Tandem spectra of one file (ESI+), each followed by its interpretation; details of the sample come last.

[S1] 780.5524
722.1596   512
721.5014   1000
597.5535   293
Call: Likely the lipid PC 34:2 (C42H80NO8P, [M+Na]+). This scan alone may not settle the call. RT 18.8 min.
Assigned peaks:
  m/z 721.5014 C39H73NNaO7P+•

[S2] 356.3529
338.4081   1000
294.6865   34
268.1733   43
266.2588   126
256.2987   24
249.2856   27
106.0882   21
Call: Ion formula probably C22H46NO2+. Some main peaks are unassigned, so the spectrum may be mixed. RT 19.1 min.

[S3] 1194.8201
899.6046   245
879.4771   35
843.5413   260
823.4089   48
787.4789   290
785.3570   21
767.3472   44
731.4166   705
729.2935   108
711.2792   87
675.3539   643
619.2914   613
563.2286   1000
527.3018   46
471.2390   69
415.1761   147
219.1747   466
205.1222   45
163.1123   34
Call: Ion formula probably C73H112NO12+. RT 19.1 min.
Assigned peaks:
  m/z 205.1222 C13H17O2+
  m/z 219.1747 C15H23O+
  m/z 415.1761 C23H27O7+
  m/z 471.2390 C27H35O7+
  m/z 675.3539 C40H51O9+
  m/z 729.2935 C41H45O12+
  m/z 731.4166 C44H59O9+
  m/z 787.4789 C48H67O9+
  m/z 843.5413 C52H75O9+
  m/z 899.6046 C56H83O9+

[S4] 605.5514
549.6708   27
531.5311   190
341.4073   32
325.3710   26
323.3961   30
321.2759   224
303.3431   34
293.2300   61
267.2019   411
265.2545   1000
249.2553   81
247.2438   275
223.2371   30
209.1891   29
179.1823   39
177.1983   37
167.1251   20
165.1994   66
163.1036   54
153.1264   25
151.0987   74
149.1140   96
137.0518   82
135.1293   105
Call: Ion formula C39H73O4+; adduct and structure open. RT 19.1 min.

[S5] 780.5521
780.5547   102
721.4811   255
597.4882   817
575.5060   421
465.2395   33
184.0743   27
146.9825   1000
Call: C42H80NNaO8P+; most likely C42H80NO8P as [M+Na]+. No structure assigned. RT 19.2 min.
Assigned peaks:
  m/z 146.9825 C2H5NaO4P+
  m/z 575.5060 C37H67O4+
  m/z 721.4811 C39H71NaO8P+ loss of C3H9N
  m/z 780.5547 precursor

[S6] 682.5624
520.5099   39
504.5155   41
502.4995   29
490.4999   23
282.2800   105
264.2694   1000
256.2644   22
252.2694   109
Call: Likely the lipid HexCer 34:1;O2 (C40H77NO8, [M+H-H2O]+). RT 19.2 min.
Assigned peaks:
  m/z 252.2694 C17H34N+
  m/z 264.2694 C18H34N+
  m/z 282.2800 C18H36NO+
  m/z 504.5155 C34H66NO+ loss of C6H10O6

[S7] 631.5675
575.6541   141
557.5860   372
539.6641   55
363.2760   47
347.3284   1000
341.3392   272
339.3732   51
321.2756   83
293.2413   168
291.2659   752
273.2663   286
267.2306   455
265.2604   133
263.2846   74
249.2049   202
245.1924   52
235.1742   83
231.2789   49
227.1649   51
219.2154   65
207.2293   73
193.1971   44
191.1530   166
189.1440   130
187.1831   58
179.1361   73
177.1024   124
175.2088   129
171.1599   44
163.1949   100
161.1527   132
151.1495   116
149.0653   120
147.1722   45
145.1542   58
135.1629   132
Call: Ion formula probably C41H75O4+. RT 19.3 min.

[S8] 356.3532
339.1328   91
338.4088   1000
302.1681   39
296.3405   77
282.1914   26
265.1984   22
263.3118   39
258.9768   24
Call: Ion formula C22H46NO2+; adduct and structure open. Some main peaks are unassigned, so the spectrum may be mixed. RT 19.4 min.

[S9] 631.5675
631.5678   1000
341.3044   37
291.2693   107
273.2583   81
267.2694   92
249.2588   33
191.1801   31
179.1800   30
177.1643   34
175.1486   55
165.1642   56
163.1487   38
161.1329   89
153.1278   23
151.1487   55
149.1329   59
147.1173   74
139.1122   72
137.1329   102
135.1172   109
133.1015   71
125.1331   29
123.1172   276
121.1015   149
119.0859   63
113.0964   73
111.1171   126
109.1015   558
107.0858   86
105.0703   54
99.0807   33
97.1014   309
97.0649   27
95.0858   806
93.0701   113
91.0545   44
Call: C41H75O4+; most likely C41H76O5 as [M+H-H2O]+. No structure assigned. Likely class: Glycerolipids. RT 19.4 min.
Assigned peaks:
  m/z 91.0545 C7H7+
  m/z 93.0701 C7H9+
  m/z 95.0858 C7H11+
  m/z 97.1014 C7H13+
  m/z 99.0807 C6H11O+
  m/z 105.0703 C8H9+
  m/z 107.0858 C8H11+
  m/z 109.1015 C8H13+
  m/z 111.1171 C8H15+
  m/z 113.0964 C7H13O+
  m/z 119.0859 C9H11+
  m/z 121.1015 C9H13+
  m/z 123.1172 C9H15+
  m/z 133.1015 C10H13+
  m/z 135.1172 C10H15+
  m/z 137.1329 C10H17+
  m/z 139.1122 C9H15O+
  m/z 147.1173 C11H15+
  m/z 149.1329 C11H17+
  m/z 151.1487 C11H19+
  m/z 161.1329 C12H17+
  m/z 163.1487 C12H19+
  m/z 165.1642 C12H21+
  m/z 175.1486 C13H19+
  m/z 177.1643 C13H21+
  m/z 249.2588 C18H33+
  m/z 267.2694 C18H35O+
  m/z 273.2583 C20H33+
  m/z 291.2693 C20H35O+
  m/z 631.5678 precursor

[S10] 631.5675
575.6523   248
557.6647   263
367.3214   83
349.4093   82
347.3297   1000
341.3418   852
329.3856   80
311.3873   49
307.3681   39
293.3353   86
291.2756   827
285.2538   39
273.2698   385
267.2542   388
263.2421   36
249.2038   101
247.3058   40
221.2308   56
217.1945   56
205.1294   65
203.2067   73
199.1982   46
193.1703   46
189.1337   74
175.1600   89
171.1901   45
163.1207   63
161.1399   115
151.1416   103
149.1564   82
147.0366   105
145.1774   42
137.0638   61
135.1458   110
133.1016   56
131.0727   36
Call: Ion formula probably C41H75O4+. Some main peaks are unassigned, so the spectrum may be mixed. RT 19.4 min.

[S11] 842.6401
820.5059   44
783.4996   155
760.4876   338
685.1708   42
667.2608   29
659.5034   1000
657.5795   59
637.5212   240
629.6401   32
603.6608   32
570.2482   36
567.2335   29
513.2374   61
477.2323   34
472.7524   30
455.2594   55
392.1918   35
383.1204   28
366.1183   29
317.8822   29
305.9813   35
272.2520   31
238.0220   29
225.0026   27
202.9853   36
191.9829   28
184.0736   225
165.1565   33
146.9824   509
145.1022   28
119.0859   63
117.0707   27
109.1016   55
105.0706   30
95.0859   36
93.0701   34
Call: Fragments with one fitting formula: 119.0859 C9H11+, 109.1016 C8H13+. RT 19.4 min.

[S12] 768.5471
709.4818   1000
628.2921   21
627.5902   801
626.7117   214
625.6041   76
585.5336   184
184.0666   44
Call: Likely the lipid PE 38:5 (C43H76NO8P, [M+H]+). What was isolated is the M+2 isotope of that ion. RT 19.5 min.

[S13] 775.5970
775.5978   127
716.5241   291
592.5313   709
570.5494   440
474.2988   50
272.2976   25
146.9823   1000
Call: Ion formula probably C42H84N2O8P+. This scan alone may not settle the call. RT 19.6 min.
Assigned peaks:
  m/z 474.2988 C24H45NO6P+
  m/z 570.5494 C38H70N2O+•
  m/z 592.5313 C37H70NO4+ loss of C5H14NO4P
  m/z 716.5241 C39H75NO8P+ loss of C3H9N
  m/z 775.5978 precursor

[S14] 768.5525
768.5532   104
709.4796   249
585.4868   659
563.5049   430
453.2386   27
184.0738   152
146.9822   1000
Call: C41H80NNaO8P+; most likely C41H80NO8P as [M+Na]+. No structure assigned. Likely class: Glycerophospholipids. RT 19.6 min.
Assigned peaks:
  m/z 146.9822 C2H5NaO4P+
  m/z 563.5049 C36H67O4+
  m/z 585.4868 C36H66NaO4+ loss of C5H14NO4P
  m/z 709.4796 C38H71NaO8P+ loss of C3H9N
  m/z 768.5532 precursor

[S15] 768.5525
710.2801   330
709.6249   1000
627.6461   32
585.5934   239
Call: Ion formula probably C41H80NNaO8P+. This scan alone may not settle the call. Some main peaks are unassigned, so the spectrum may be mixed. RT 19.6 min.

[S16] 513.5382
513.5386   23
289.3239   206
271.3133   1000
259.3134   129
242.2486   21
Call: Reads as inorganic or metal-containing ion. This scan alone may not settle the call. RT 19.8 min.

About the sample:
Species: Homo sapiens
Acquired on: LTQ Orbitrap Velos
Study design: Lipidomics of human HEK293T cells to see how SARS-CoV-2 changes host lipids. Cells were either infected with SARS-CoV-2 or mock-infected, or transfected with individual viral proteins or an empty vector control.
Treatment: viral protein orf8 plasmid
Strain: HEK293T
Material: cells
Time: 48 h
Data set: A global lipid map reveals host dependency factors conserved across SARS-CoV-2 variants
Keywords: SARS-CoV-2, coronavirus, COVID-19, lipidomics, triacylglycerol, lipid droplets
